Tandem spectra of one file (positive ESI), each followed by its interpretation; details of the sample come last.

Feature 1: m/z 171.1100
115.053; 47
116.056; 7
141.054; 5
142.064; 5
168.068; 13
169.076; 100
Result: Ion formula probably C8H15N2O2+. Some main peaks are unassigned, so the spectrum may be mixed. tR 224 s.

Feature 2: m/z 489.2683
116.069; 47 = C5H10NO2+
136.074; 89 = C8H10NO+
183.149; 70 = C10H19N2O+
211.144; 100
233.128; 71
261.123; 60
263.139; 60
279.134; 48
374.206; 44 = C20H28N3O4+ (loss of C5H9NO2)
489.270; 73 = C25H37N4O6+ (precursor)
Result: Tentatively CC(C)CC(N)C(=O)N1CCCC1C(=O)NC(Cc1ccc(O)cc1)C(=O)N1CCCC1C(=O)O or a related isomer (C25H36N4O6, [M+H]+). Likely class: Polypeptides. Estimated probability 0.52. tR 269 s.
Candidates for C25H36N4O6 [M+H]+, with the chance of each: CC(C)CC(N)C(=O)N1CCCC1C(=O)NC(Cc1ccc(O)cc1)C(=O)N1CCCC1C(=O)O, p=34% | CCC(C)C(N)C(=O)N1CCCC1C(=O)NC(Cc1ccc(O)cc1)C(=O)N1CCCC1C(=O)O (in silico), p=6% | other, p=60%

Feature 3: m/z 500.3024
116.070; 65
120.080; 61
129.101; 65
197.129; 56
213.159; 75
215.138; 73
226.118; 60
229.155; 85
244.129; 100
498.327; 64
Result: Fragments with one fitting formula: 116.070 C5H10NO2+. No formula scored well. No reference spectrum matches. tR 290 s.

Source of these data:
Organisms in the study include: Xenorhabdus, Photorhabdus
Mass spectrometer: impact
Preparation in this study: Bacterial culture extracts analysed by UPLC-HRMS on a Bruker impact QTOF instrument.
Study design: UPLC-HRMS screen of 30 entomopathogenic bacterial strains of the genera Xenorhabdus and Photorhabdus. Culture extracts of each strain were measured alongside blanks and medium controls to compare their metabolite profiles.
Data set: Xenorhabdus Photorhabdus GoetheUni
